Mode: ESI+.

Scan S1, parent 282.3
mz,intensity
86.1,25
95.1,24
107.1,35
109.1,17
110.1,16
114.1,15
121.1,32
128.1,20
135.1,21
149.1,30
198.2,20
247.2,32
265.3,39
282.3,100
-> Tentatively the lipid FA 18:1 amide (C18H35NO, [M+H]+). Retention time: 4.6 min.

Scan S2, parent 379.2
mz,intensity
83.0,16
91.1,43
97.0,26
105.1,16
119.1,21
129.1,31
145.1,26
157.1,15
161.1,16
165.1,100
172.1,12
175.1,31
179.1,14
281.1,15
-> Best ion formula, uncertain: C20H27O7+. This scan alone may not settle the call. Retention time: 3.3 min.

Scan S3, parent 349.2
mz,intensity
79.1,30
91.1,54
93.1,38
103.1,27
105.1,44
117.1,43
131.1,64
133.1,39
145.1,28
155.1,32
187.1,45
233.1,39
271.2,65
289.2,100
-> [M+H]+ of C20H28O5, probably CCC=CCC1C(=O)C=CC1(CCCCC1CCC(=O)O1)OC(C)=O. Confidence 0.79. Retention time: 2.8 min.
Ranked candidates: 0.79 CCC=CCC1C(=O)C=CC1(CCCCC1CCC(=O)O1)OC(C)=O as [M+H]+; 0.08 CC=CC(CC1C(=O)C=CC1(O)CCCCCCCC(=O)O)OC(C)=O as [M+H-H2O]+; 0.04 CCC=CCC1=C(CCC(CCCCC(=O)O)OC(C)=O)C=CC1=O as [M+H]+; 0.09 not listed

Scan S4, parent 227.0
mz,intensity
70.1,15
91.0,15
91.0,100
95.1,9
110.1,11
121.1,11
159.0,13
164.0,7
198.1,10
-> Probably not a sample metabolite as such: salt cluster ion, C3HO4F3Na3+. This scan alone may not settle the call. Confidence 0.90. Retention time: 7.8 min.

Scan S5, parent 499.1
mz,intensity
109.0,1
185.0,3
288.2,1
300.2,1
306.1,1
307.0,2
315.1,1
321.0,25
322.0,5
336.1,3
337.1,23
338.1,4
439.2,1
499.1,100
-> Best ion formula, uncertain: C23H24NaO11+. Confidence 0.57. Retention time: 2.6 min.

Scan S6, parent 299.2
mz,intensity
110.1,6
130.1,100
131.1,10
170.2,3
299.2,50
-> C19H27N2O+; most likely C19H26N2O as [M+H]+. No structure assigned. Confidence 0.70. Retention time: 2.1 min.
Ranked candidates for C19H26N2O [M+H]+: 0.16 CCC1CN2CCC1CC2C(O)C1CC=Nc2ccccc21; 0.84 not listed

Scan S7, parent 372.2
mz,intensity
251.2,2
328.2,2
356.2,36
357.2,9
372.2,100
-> [M]+ of C25H30N3, probably Gentian violet cation, CN(C)c1ccc(C(=C2C=CC(=[N+](C)C)C=C2)c2ccc(N(C)C)cc2)cc1. Confidence 0.88. Retention time: 3.5 min.
Ranked candidates: 0.88 Gentian violet cation, CN(C)c1ccc(C(=C2C=CC(=[N+](C)C)C=C2)c2ccc(N(C)C)cc2)cc1 as [M]+; 0.04 methylrosaniline, CN(C)c1ccc(C(O)(c2ccc(N(C)C)cc2)c2ccc(N(C)C)cc2)cc1 as [M+H-H2O]+; 0.08 not listed

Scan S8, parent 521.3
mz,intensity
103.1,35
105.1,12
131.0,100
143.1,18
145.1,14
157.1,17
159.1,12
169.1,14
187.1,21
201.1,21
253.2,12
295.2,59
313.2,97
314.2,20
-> Best ion formula, uncertain: C32H41O6+. Confidence 0.51. Retention time: 3.8 min.

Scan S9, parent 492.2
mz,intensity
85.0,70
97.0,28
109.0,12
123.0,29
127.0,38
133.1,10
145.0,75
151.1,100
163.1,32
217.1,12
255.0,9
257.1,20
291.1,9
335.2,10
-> Likely C=CCc1ccc(OC2OC(COC3OC(CO)C(O)C(O)C3O)C(O)C(O)C2O)c(O)c1 or a close isomer (C21H30O12, [M+NH4]+). Likely class: Organooxygen compounds. Confidence 0.77. Retention time: 2.1 min.

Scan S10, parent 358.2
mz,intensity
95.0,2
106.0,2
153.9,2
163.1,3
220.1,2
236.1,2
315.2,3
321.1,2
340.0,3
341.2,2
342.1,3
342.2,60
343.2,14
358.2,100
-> Best ion formula, uncertain: C24H28N3+. Confidence 0.56. Retention time: 3.4 min.
Ranked candidates for C24H28N3 [M]+: 0.30 CNc1ccc(C(=C2C=CC(=[N+](C)C)C=C2)c2ccc(N(C)C)cc2)cc1; 0.70 not listed

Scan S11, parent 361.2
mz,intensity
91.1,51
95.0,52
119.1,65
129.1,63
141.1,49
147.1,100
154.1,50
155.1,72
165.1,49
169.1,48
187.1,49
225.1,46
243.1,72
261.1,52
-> Tentatively C=C1C(=O)OC2C(OC(=O)C(C)=CC)C(C)=CC(=O)C=C(C)CC(O)C12 (C20H24O6, [M+H]+). Likely class: Prenol lipids. Confidence 0.70. Retention time: 3.0 min.
Ranked candidates for C20H24O6 [M+H]+: 0.70 C=C1C(=O)OC2C(OC(=O)C(C)=CC)C(C)=CC(=O)C=C(C)CC(O)C12; 0.12 Molephantinin, C=C1C(=O)OC2C(O)C(C)=CC(=O)C=C(C)CC(OC(=O)C(C)=CC)C12; 0.05 C=C1C(=O)OC2CC(C)=CC(=O)C=C(C)C(OC(=O)C(C)=CC)C(O)C12; 0.13 not listed

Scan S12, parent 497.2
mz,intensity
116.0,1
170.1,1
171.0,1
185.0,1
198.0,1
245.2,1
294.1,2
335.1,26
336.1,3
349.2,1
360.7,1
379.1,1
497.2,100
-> C21H30NaO12+; most likely C21H30O12 as [M+Na]+. No structure assigned. Confidence 0.79. Retention time: 2.1 min.
Ranked candidates for C21H30O12 [M+Na]+: 0.34 4-Allyl-o-phenylenebis(beta-D-glucopyranoside), C=CCc1ccc(OC2OC(CO)C(O)C(O)C2O)c(OC2OC(CO)C(O)C(O)C2O)c1; 0.66 not listed

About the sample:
Acquired on: Maxis II HD Bruker q-TOF
Run type: standard
Title: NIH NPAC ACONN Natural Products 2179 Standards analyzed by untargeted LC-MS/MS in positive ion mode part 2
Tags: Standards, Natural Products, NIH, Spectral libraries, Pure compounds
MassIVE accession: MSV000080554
